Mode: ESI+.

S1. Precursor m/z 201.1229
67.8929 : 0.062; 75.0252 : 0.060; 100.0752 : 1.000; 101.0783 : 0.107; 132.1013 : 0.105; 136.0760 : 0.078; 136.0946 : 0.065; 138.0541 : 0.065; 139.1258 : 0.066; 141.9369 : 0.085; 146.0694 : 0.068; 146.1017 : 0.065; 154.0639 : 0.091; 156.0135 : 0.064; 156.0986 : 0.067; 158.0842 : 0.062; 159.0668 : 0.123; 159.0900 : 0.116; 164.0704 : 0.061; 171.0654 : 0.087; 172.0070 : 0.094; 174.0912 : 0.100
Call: Tentative composition C9H17N2O3+. Estimated probability 0.57. RT 0.6 min.
Peak assignments: m/z 138.0541 C7H8NO2+ (C2H9NO lost); m/z 136.0760 C8H10NO+ (CH7NO2 lost); m/z 132.1013 C6H14NO2+ (C3H3NO lost); m/z 100.0752 C5H10NO+

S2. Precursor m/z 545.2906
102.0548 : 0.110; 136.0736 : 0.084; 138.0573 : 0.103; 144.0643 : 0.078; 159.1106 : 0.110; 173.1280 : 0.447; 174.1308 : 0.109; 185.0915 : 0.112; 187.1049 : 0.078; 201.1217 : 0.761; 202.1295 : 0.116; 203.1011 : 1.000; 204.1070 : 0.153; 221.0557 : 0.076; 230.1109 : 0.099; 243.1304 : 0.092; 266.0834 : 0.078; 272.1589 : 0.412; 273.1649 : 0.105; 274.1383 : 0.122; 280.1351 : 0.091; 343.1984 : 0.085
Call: Ion C23H41N6O9+, likely [M+H]+ of C23H40N6O9; structure open. This scan alone may not settle the call. Estimated probability 0.80. RT 0.8 min.
Structure candidates for C23H40N6O9 [M+H]+, most likely first: CC(NC(=O)C(NC(=O)C(N)C(C)O)C(C)C)C(=O)NC(C)C(=O)N1CCCC1C(=O)NC(CO)C(=O)O (0.33); not listed (0.67)
Peak assignments: m/z 274.1383 C11H20N3O5+; m/z 272.1589 C12H22N3O4+; m/z 243.1304 C6H19N4O6+; m/z 203.1011 C8H15N2O4+; m/z 202.1295 C7H16N5O2+; m/z 201.1217 C9H17N2O3+; m/z 185.0915 C8H13N2O3+; m/z 173.1280 C8H17N2O2+; m/z 144.0643 C6H10NO3+; m/z 102.0548 C4H8NO2+

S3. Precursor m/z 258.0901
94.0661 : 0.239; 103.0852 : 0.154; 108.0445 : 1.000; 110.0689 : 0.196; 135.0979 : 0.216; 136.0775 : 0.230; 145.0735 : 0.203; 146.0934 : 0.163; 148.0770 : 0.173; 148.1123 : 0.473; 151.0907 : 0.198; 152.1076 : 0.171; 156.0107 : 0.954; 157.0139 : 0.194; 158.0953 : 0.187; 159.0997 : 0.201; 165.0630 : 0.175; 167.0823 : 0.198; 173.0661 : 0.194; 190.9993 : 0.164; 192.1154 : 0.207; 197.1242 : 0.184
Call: Low-mass fragments fit 152.1076 C9H14NO+, 148.1123 C10H14N+, 108.0445 C6H6NO+, 103.0852 C4H11N2O+. RT 0.8 min.

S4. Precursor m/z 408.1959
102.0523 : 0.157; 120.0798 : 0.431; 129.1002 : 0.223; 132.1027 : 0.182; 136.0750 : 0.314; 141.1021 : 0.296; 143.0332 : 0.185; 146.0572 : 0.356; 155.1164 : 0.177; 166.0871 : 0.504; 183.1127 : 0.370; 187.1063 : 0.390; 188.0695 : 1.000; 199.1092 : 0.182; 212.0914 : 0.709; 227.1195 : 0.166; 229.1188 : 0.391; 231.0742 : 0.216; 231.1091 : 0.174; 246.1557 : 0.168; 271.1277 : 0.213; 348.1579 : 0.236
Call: Low-mass fragments fit 120.0798 C8H10N+. Commonly read as 120.0798 (phenylalanine immonium), though other structures fit. RT 0.9 min.

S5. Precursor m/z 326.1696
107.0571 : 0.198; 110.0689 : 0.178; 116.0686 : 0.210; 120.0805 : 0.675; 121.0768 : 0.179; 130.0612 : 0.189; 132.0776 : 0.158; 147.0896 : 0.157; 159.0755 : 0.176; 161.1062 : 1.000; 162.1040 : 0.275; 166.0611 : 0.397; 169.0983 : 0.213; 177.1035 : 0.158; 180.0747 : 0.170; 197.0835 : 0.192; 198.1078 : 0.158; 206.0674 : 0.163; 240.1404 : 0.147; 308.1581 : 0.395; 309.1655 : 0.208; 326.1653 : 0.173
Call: Formula candidates: C15H24N3O5+ (83% of fragment height). Losses from the precursor: H2O to 308.1581. Low-mass fragments fit 161.1062 C10H13N2+, 159.0755 C6H11N2O3+, 120.0805 C8H10N+. Commonly read as 120.0805 (phenylalanine immonium), though other structures fit. RT 1.0 min.

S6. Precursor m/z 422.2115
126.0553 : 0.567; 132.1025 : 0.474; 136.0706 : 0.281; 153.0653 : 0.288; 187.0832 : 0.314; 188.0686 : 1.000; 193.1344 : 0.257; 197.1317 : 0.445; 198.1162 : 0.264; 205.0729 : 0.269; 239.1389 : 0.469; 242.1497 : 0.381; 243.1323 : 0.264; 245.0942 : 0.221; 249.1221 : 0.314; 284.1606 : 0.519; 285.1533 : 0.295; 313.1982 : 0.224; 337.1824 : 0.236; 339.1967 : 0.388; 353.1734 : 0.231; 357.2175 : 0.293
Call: Losses from the precursor: C6H12O6 to 242.1497. Low-mass fragments fit 132.1025 C6H14NO2+, 126.0553 C6H8NO2+. RT 1.1 min.

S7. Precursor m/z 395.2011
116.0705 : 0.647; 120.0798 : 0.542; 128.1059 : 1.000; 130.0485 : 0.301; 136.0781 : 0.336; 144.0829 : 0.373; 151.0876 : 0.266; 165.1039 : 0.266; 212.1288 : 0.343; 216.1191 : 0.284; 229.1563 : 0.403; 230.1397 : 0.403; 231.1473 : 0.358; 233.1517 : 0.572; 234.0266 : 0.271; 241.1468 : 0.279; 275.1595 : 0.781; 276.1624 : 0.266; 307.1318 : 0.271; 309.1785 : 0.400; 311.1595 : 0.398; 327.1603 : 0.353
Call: Low-mass fragments fit 120.0798 C8H10N+, 116.0705 C5H10NO2+. Commonly read as 120.0798 (phenylalanine immonium), though other structures fit. RT 1.4 min.

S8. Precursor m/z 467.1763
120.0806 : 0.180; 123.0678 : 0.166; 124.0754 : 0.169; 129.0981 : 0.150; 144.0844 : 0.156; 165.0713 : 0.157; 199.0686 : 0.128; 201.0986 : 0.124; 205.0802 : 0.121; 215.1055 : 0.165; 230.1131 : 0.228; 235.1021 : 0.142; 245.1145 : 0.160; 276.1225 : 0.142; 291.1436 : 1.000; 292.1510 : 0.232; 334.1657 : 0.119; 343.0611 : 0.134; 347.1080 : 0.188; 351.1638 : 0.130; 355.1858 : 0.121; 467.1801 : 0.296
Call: Losses from the precursor: C6H8O6 to 291.1436. Low-mass fragments fit 120.0806 C8H10N+. Commonly read as 120.0806 (phenylalanine immonium), though other structures fit. RT 1.4 min.

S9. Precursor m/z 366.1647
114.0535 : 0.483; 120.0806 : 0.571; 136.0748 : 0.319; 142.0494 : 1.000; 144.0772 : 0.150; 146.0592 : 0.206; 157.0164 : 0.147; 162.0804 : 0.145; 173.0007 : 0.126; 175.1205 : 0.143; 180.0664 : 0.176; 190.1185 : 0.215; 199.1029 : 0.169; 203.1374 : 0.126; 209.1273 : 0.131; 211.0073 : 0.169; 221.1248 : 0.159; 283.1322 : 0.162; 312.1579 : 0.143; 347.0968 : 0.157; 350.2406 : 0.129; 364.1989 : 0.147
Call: Low-mass fragments fit 142.0494 C6H8NO3+, 120.0806 C8H10N+. Commonly read as 120.0806 (phenylalanine immonium), though other structures fit. RT 1.5 min.

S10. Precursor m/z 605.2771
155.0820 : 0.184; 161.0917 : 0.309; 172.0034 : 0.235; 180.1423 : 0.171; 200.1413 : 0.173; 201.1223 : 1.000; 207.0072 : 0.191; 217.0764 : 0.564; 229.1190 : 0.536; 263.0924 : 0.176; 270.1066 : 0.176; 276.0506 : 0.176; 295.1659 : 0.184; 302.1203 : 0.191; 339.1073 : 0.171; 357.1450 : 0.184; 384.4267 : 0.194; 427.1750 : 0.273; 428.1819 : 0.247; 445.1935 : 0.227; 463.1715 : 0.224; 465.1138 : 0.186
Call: Unassigned. RT 1.6 min.

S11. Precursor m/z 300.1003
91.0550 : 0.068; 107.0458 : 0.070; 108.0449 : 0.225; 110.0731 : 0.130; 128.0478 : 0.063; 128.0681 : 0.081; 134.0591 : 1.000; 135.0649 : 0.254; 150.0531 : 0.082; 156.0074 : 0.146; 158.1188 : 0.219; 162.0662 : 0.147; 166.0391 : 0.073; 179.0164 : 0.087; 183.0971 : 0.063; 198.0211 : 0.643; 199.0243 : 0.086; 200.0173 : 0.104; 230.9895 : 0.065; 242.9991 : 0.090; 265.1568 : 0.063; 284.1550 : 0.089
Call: Tentative composition C12H18N3O4S+. Estimated probability 0.55. RT 1.7 min.
Peak assignments: m/z 200.0173 C11H6NOS+; m/z 198.0211 C8H8NO3S+; m/z 179.0164 C9H7O2S+; m/z 162.0662 C8H8N3O+; m/z 134.0591 C8H8NO+; m/z 108.0449 C6H6NO+; m/z 107.0458 C2H7N2O3+; m/z 91.0550 C7H7+

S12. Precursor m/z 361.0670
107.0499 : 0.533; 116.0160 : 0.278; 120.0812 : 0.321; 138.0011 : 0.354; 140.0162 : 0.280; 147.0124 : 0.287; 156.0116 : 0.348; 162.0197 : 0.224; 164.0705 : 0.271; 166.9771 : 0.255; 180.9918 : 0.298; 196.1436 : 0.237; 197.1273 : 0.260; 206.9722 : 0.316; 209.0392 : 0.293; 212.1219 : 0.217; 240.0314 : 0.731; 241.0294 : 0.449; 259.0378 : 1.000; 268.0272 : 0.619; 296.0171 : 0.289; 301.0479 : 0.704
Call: Low-mass fragments fit 120.0812 C8H10N+, 107.0499 C7H7O+. Commonly read as 120.0812 (phenylalanine immonium), though other structures fit. RT 1.8 min.

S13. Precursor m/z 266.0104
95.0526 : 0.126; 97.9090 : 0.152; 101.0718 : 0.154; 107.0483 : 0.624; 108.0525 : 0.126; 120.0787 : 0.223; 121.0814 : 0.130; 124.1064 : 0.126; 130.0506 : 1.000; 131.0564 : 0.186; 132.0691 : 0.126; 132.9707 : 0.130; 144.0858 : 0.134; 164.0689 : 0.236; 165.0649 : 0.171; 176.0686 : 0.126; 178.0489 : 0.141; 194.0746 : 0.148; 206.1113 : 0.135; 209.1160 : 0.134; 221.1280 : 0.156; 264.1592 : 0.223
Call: No annotation. RT 2.0 min.

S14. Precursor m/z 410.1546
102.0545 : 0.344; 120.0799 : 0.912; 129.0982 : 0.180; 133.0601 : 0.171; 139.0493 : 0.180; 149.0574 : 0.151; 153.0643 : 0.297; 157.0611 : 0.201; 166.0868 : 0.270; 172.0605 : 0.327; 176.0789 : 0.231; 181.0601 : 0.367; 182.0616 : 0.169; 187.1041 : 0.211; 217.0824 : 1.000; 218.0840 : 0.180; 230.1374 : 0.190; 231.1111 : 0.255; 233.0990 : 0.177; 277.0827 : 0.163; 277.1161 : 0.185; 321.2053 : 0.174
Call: Tentative composition C18H24N3O8+. Estimated probability 0.62. RT 2.1 min.
Structure candidates for C18H23N3O8 [M+H]+, most likely first: Asp-Glu-Phe, NC(CC(=O)O)C(=O)NC(CCC(=O)O)C(=O)NC(Cc1ccccc1)C(=O)O (0.19); Glu-Asp-Phe, NC(CCC(=O)O)C(=O)NC(CC(=O)O)C(=O)NC(Cc1ccccc1)C(=O)O (0.12); not listed (0.69)
Peak assignments: m/z 277.1161 C14H17N2O4+; m/z 277.0827 C13H13N2O5+; m/z 231.1111 C13H15N2O2+; m/z 230.1374 C11H20NO4+; m/z 217.0824 C8H13N2O5+; m/z 181.0601 C8H9N2O3+; m/z 172.0605 C7H10NO4+; m/z 166.0868 C9H12NO2+; m/z 157.0611 C6H9N2O3+; m/z 153.0643 C7H9N2O2+; m/z 149.0574 C7H7N3O+•; m/z 139.0493 C6H7N2O2+; m/z 133.0601 C4H9N2O3+; m/z 120.0799 C8H10N+; m/z 102.0545 C4H8NO2+

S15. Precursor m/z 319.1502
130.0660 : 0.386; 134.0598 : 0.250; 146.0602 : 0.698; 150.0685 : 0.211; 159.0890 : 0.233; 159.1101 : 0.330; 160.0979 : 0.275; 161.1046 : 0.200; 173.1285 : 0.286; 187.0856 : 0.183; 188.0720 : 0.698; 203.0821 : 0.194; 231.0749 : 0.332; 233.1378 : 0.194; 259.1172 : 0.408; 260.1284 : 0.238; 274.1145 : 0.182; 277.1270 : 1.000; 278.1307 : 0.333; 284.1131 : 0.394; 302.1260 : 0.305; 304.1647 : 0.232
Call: Tentative composition C14H19N6O3+. This scan alone may not settle the call. Estimated probability 0.60. RT 2.2 min.
Peak assignments: m/z 284.1131 C14H14N5O2+ (H2O + NH3 lost); m/z 277.1270 C13H17N4O3+ (CH2N2 lost); m/z 274.1145 C12H14N6O2+•; m/z 259.1172 C13H15N4O2+ (CH4N2O lost); m/z 233.1378 C12H17N4O+ (C2H2N2O2 lost); m/z 231.0749 C12H11N2O3+ (C2H8N4 lost); m/z 203.0821 C11H11N2O2+; m/z 187.0856 C11H11N2O+; m/z 160.0979 C10H12N2+•; m/z 146.0602 C9H8NO+; m/z 134.0598 C8H8NO+

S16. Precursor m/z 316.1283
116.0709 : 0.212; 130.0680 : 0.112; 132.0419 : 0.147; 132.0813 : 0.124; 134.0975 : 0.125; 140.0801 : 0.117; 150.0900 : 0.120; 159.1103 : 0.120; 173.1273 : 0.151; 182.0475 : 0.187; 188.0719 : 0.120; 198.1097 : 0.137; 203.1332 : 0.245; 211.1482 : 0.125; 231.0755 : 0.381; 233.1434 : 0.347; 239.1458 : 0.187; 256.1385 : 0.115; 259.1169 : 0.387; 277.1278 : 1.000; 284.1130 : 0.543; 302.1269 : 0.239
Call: Tentative composition C16H18N3O4+. Some main peaks are unassigned, so the spectrum may be mixed. RT 2.4 min.

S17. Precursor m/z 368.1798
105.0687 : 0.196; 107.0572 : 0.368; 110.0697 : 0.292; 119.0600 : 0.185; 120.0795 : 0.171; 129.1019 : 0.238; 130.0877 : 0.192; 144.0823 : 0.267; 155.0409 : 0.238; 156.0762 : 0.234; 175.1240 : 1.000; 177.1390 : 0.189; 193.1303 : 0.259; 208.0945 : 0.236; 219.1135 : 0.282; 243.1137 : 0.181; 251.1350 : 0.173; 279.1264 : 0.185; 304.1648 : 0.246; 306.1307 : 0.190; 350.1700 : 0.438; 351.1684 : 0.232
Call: Tentative composition C17H26N3O6+. This spectrum alone may not be enough to confirm it. Estimated probability 0.59. RT 2.4 min.
Structure candidates for C17H25N3O6 [M+H]+, most likely first: Ser-Tyr-Val, CC(C)C(NC(=O)C(Cc1ccc(O)cc1)NC(=O)C(N)CO)C(=O)O (0.25); Tyr-Ser-Val, CC(C)C(NC(=O)C(CO)NC(=O)C(N)Cc1ccc(O)cc1)C(=O)O (0.16); not listed (0.59)
Peak assignments: m/z 350.1700 C17H24N3O5+ (H2O lost); m/z 306.1307 C16H20NO5+ (CH6N2O lost); m/z 304.1648 C16H22N3O3+ (CH2O2 + H2O lost); m/z 243.1137 C14H15N2O2+; m/z 219.1135 C12H15N2O2+; m/z 177.1390 C11H17N2+; m/z 156.0762 C6H10N3O2+; m/z 129.1019 C6H13N2O+; m/z 120.0795 C8H10N+; m/z 119.0600 C7H7N2+; m/z 105.0687 C8H9+

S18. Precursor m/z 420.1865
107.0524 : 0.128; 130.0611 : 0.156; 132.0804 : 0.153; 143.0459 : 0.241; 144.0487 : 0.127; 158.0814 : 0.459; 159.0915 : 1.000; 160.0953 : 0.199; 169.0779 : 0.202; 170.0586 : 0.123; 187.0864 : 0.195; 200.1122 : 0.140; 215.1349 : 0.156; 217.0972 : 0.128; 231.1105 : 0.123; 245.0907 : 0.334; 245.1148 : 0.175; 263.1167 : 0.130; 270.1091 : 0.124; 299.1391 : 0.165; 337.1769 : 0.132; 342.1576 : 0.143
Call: Low-mass fragments fit 158.0814 C7H12NO3+, 132.0804 C9H10N+. RT 2.4 min.

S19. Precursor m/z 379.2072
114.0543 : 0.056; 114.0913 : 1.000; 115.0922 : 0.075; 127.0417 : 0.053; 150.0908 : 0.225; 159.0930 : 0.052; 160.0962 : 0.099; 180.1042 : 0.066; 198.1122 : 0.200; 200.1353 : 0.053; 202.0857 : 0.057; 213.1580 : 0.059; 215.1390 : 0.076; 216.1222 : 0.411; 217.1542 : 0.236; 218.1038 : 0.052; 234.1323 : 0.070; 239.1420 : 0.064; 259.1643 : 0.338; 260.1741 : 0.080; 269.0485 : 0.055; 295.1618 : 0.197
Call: Ion C16H31N2O8+, likely [M+H]+ of C16H30N2O8; structure open. Estimated probability 0.71. RT 2.7 min.
Peak assignments: m/z 259.1643 C12H23N2O4+; m/z 234.1323 C10H20NO5+; m/z 217.1542 C10H21N2O3+; m/z 216.1222 C10H18NO4+; m/z 215.1390 C10H19N2O3+; m/z 213.1580 C11H21N2O2+; m/z 202.0857 C12H12NO2+; m/z 198.1122 C10H16NO3+; m/z 160.0962 C7H14NO3+; m/z 150.0908 C9H12NO+; m/z 114.0913 C6H12NO+; m/z 114.0543 C5H8NO2+

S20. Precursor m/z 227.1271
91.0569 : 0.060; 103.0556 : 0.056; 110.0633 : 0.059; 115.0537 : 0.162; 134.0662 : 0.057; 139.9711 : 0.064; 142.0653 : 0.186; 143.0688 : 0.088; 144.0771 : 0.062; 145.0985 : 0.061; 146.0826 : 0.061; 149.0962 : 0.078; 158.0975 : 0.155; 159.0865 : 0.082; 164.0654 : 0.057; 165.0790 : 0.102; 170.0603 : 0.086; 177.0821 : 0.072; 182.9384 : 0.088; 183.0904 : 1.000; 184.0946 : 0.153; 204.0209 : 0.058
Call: Low-mass fragments fit 149.0962 C10H13O+. RT 2.8 min.

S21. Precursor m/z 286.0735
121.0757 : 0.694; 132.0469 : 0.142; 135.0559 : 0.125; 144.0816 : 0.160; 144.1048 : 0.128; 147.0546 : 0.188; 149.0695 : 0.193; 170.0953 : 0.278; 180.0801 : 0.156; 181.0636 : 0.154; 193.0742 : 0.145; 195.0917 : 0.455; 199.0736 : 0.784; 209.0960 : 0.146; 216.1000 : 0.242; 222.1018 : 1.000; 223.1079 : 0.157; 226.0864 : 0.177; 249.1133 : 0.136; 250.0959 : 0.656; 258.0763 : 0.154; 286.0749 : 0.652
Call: Ion C15H13ClN3O+, likely [M+H]+ of C15H12ClN3O; structure open. Estimated probability 0.88. RT 2.8 min.
Structure candidates for C15H12ClN3O [M+H]+, most likely first: 7-Aminoclonazepam, Nc1ccc2c(c1)C(c1ccccc1Cl)=NCC(=O)N2 (0.46); Nc1ccc2c(c1Cl)C(c1ccccc1)=NCC(=O)N2 (in silico) (0.03); not listed (0.51)
Peak assignments: m/z 286.0749 C15H13ClN3O+ (precursor); m/z 250.0959 C15H12N3O+ (HCl lost); m/z 222.1018 C14H12N3+ (CHClO lost); m/z 199.0736 C11H9N3O+•; m/z 195.0917 C13H11N2+ (C2H2ClNO lost); m/z 193.0742 C13H9N2+ (C2H4ClNO lost); m/z 181.0636 C13H9O+; m/z 180.0801 C13H10N+; m/z 170.0953 C12H12N+; m/z 149.0695 C8H9N2O+; m/z 147.0546 C8H7N2O+; m/z 121.0757 C7H9N2+

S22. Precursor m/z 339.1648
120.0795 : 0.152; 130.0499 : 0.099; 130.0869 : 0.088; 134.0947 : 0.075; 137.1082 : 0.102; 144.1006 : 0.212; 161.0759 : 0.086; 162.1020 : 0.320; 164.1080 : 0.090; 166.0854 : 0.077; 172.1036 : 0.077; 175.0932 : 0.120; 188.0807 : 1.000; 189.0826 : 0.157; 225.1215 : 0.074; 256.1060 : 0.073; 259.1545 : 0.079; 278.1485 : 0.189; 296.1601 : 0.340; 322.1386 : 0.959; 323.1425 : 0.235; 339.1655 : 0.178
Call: Tentative composition C15H23N4O5+. This scan alone may not settle the call. Estimated probability 0.73. RT 2.9 min.
Peak assignments: m/z 339.1655 C15H23N4O5+ (precursor); m/z 322.1386 C15H20N3O5+ (NH3 lost); m/z 296.1601 C14H22N3O4+ (HNCO lost); m/z 278.1485 C14H20N3O3+ (CH3NO2 lost); m/z 256.1060 C14H14N3O2+ (CH9NO3 lost); m/z 225.1215 C11H17N2O3+; m/z 188.0807 C10H10N3O+; m/z 166.0854 C9H12NO2+; m/z 162.1020 C9H12N3+; m/z 144.1006 C7H14NO2+; m/z 130.0869 C6H12NO2+; m/z 130.0499 C5H8NO3+; m/z 120.0795 C8H10N+

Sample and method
The study covers: Homo sapiens, Rattus norvegicus
Acquired on: maXis
Preparation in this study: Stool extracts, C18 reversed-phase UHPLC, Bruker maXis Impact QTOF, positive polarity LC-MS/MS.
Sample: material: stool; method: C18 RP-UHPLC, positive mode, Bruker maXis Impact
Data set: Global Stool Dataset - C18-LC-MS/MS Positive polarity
